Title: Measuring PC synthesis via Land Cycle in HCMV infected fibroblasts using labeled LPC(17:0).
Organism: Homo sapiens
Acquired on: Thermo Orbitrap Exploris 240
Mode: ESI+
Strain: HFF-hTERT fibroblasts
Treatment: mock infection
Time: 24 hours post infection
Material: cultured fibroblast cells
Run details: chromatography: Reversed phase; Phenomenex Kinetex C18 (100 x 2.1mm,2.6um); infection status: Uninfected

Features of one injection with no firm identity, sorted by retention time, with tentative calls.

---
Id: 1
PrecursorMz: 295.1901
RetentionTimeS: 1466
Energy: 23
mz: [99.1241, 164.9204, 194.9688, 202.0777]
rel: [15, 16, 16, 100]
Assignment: Tentative composition C17H27O4+. Much of the strong signal is not assigned to this ion.

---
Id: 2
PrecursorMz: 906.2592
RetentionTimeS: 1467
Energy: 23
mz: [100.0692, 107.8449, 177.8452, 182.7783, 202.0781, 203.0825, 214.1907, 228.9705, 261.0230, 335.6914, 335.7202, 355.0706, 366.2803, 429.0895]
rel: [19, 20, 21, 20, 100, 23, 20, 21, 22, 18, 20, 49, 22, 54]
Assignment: Likely siloxane background ion. This scan alone may not settle the call. Confidence 0.93.

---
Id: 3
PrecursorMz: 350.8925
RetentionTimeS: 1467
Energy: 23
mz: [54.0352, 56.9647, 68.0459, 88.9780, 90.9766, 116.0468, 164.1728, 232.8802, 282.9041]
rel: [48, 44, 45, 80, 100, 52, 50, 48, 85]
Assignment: Likely inorganic or metal-containing ion. This scan alone may not settle the call. Confidence 0.78.

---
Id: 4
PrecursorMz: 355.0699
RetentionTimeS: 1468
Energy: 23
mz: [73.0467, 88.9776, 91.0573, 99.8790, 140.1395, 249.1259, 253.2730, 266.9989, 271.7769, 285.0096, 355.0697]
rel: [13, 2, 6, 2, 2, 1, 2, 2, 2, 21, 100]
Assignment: Likely siloxane background ion. Confidence 0.95.

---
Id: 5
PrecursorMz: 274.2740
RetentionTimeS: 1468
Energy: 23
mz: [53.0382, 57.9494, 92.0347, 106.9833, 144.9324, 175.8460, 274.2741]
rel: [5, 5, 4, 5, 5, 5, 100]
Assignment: Tentative composition C16H36NO2+. This scan alone may not settle the call.

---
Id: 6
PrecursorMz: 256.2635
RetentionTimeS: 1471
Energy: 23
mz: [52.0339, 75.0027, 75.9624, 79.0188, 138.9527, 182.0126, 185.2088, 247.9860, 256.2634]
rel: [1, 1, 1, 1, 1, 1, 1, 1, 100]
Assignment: Tentative composition C16H34NO+. This scan alone may not settle the call.

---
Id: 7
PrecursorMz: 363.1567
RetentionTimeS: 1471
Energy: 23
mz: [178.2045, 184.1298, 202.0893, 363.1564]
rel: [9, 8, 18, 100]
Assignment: Tentative composition C21H24NaO4+. This ion alone may not settle the call.

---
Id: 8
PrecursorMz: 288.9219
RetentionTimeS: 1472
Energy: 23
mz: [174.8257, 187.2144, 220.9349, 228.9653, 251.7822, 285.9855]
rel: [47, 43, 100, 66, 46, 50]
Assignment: Likely inorganic or metal-containing ion. Confidence 0.65.

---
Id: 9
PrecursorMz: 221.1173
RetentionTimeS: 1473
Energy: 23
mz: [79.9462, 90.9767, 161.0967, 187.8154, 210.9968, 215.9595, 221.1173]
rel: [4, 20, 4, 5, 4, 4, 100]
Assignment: Tentative composition C13H17O3+. May be an in-source fragment.

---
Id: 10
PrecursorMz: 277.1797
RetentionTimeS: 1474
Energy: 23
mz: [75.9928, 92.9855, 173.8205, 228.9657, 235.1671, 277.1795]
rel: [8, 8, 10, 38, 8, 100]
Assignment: Tentative composition C17H25O3+. This scan alone may not settle the call.

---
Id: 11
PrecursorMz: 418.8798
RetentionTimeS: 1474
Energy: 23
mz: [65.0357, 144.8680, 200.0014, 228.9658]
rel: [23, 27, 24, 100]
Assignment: Likely inorganic or metal-containing ion. Confidence 0.65. The spectrum may be mixed.

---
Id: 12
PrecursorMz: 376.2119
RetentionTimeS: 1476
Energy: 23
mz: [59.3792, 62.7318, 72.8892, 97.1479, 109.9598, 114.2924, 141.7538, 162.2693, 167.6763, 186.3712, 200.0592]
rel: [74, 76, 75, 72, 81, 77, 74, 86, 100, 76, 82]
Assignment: Tentative composition C21H30NO5+. This ion alone may not settle the call. Much of the strong signal is not assigned to this ion.

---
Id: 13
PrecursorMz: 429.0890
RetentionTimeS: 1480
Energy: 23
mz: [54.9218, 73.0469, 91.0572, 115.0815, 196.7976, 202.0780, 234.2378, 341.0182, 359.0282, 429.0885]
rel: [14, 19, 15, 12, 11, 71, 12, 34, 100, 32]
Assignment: Likely siloxane background ion. Confidence 0.95.

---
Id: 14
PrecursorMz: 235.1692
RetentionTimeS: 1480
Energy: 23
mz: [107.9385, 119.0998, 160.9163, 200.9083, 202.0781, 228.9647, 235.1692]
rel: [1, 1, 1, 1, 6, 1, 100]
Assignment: Tentative composition C15H23O2+. This scan alone may not settle the call.

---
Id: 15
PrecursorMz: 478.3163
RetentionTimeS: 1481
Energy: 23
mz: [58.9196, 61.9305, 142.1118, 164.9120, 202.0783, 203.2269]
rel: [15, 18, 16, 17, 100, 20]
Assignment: Tentative composition C27H44NO6+. This scan alone may not settle the call. Confidence 0.69.
Peak formulas, by exact mass: 202.0783 C16H10+•

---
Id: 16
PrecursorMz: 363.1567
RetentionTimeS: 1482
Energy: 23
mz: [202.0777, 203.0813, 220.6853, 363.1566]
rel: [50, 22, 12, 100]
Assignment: Tentative composition C21H24NaO4+. This ion alone may not settle the call.

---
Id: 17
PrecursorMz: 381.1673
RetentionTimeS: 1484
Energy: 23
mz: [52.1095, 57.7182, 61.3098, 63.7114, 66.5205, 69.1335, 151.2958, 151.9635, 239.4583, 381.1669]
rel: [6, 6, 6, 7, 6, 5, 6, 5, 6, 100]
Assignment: Tentative composition C21H26NaO5+. This ion alone may not settle the call.

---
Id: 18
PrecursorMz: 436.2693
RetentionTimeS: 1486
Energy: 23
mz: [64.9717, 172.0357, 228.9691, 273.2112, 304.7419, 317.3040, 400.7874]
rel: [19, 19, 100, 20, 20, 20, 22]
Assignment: Tentative composition C24H38NO6+. This scan alone may not settle the call. Much of the strong signal is not assigned to this ion.

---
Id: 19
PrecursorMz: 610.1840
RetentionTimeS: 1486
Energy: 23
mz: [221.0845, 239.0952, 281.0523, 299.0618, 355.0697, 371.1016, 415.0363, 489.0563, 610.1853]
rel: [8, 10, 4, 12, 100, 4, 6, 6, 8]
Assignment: Likely siloxane background ion. Confidence 0.95.
